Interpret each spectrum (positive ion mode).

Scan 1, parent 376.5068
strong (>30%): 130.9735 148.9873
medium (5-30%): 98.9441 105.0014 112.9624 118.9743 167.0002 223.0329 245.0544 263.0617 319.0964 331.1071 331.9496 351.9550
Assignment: Reads as inorganic or metal-containing ion. This scan alone may not settle the call. (p = 0.78). RT = 3.1 min

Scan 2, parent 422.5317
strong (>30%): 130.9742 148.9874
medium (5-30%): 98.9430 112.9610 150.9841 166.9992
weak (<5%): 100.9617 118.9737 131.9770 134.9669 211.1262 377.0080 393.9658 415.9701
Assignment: Reads as inorganic or metal-containing ion. (p = 0.80). RT = 4.4 min

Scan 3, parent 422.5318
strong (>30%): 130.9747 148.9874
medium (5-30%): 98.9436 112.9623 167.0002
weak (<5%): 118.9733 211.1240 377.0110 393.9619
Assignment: Reads as inorganic or metal-containing ion. (p = 0.80). RT = 3.7 min

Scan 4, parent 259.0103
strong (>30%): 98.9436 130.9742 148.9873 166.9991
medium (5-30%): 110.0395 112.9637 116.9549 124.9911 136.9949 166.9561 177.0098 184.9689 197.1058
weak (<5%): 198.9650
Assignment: Reads as inorganic or metal-containing ion. (p = 0.80). RT = 3.5 min

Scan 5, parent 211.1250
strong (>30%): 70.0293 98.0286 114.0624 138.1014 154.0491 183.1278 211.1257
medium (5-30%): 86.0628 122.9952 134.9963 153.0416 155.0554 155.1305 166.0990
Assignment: No formula scored well. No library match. RT = 2.6 min

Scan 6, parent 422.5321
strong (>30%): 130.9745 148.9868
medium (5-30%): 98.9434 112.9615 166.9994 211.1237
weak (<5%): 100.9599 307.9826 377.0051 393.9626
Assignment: Reads as inorganic or metal-containing ion. (p = 0.80). RT = 3.2 min

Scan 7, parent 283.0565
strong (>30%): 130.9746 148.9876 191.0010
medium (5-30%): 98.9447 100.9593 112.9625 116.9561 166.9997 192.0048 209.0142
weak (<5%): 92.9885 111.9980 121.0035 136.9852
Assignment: Reads as inorganic or metal-containing ion. (p = 0.80). RT = 2.4 min

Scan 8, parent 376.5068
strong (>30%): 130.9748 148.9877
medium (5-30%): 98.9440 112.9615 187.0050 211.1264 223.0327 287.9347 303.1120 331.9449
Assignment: Reads as inorganic or metal-containing ion. This scan alone may not settle the call. (p = 0.78). RT = 2.0 min

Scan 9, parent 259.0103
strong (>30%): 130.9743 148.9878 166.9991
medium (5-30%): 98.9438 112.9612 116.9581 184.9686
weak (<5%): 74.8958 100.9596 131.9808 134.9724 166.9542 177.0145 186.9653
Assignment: Reads as inorganic or metal-containing ion. This scan alone may not settle the call. (p = 0.73). RT = 4.2 min

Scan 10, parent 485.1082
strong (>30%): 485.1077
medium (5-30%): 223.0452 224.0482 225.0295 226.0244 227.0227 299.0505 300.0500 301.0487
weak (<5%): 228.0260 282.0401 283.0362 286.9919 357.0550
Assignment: Reads as siloxane background ion. This scan alone may not settle the call. (p = 0.93). RT = 5.8 min

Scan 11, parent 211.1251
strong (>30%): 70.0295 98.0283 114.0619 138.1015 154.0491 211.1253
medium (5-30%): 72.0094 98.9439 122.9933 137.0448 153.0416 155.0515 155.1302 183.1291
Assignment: Mass differences fit CO to 183.1291. No formula scored well. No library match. RT = 3.1 min

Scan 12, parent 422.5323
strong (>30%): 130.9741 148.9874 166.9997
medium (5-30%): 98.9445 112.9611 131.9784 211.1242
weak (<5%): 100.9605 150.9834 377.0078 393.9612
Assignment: Reads as inorganic or metal-containing ion. (p = 0.80). RT = 2.6 min

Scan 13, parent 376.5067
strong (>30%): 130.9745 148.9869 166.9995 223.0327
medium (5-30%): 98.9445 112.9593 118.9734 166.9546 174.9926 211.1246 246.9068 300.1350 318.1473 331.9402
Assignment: Reads as inorganic or metal-containing ion. This scan alone may not settle the call. (p = 0.78). RT = 3.8 min

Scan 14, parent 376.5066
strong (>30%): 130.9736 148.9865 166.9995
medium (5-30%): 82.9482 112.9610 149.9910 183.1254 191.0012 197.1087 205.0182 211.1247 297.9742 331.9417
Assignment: Reads as inorganic or metal-containing ion. This scan alone may not settle the call. (p = 0.78). RT = 2.6 min

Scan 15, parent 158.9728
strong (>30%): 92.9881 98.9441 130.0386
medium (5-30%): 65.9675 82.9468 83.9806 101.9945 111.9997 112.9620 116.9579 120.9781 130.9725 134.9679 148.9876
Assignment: Reads as inorganic or metal-containing ion. (p = 0.80). RT = 2.3 min

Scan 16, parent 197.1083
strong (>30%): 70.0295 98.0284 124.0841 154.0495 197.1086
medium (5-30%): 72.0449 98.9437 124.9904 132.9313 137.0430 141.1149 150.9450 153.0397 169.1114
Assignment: No formula scored well. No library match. RT = 2.7 min

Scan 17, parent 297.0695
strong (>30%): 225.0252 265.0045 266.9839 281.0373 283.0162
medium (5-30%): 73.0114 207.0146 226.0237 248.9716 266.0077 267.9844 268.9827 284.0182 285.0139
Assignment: Reads as metal adduct ion. (p = 0.70). RT = 5.8 min

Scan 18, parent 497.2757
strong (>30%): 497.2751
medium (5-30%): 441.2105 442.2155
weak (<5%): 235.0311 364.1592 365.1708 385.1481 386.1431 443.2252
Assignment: Best ion formula, uncertain: C26H34N8NaO+. This scan alone may not settle the call. RT = 5.7 min

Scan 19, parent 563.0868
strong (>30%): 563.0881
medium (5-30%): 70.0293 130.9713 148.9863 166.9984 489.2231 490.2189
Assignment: Reads as inorganic or metal-containing ion. This scan alone may not settle the call. (p = 0.78). RT = 5.2 min

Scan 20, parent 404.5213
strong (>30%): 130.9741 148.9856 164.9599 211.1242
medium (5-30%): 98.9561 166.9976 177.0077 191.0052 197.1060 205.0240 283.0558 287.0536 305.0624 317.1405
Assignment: Reads as inorganic or metal-containing ion. This scan alone may not settle the call. (p = 0.78). RT = 3.0 min

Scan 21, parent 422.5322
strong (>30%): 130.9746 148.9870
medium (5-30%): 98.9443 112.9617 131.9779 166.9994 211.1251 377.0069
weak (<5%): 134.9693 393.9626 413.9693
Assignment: Reads as inorganic or metal-containing ion. (p = 0.80). RT = 2.0 min

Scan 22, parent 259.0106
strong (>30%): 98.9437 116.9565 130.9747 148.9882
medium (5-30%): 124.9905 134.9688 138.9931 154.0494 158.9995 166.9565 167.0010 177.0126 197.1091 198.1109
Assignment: Reads as inorganic or metal-containing ion. (p = 0.80). RT = 2.4 min

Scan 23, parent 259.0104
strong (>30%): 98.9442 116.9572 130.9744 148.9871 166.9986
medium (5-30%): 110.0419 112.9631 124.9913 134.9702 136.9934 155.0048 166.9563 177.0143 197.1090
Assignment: Reads as inorganic or metal-containing ion. (p = 0.80). RT = 2.9 min

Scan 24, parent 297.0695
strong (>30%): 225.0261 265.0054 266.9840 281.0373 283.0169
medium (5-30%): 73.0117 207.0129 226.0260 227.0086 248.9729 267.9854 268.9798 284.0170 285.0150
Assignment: Reads as metal adduct ion. (p = 0.70). RT = 5.3 min

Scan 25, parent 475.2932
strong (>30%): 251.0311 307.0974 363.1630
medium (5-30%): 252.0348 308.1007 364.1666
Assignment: Best ion formula, uncertain: C26H35N8O+. Another ion of the same compound would help confirm this. Much of the strong signal is not assigned to this ion. RT = 5.7 min

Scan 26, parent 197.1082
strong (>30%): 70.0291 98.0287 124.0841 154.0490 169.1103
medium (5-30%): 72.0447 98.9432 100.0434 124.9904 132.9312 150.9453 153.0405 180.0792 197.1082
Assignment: No formula scored well. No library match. RT = 3.9 min

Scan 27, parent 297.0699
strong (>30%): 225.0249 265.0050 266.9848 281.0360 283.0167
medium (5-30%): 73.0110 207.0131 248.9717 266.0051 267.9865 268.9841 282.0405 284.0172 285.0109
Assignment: Reads as metal adduct ion. (p = 0.70). RT = 4.8 min

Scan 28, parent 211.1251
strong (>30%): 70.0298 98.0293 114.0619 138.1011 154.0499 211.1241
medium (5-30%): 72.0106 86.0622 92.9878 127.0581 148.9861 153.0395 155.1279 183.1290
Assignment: Mass differences fit CO to 183.1290. No formula scored well. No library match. RT = 3.7 min

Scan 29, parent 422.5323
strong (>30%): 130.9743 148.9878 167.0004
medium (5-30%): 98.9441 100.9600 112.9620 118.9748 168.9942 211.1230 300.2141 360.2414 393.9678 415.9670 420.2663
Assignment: Reads as inorganic or metal-containing ion. (p = 0.80). RT = 5.0 min

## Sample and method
Mass spectrometer: impact HD
Run type: pooled QC
Dataset: Human Skin Microbiome Isolates
Repository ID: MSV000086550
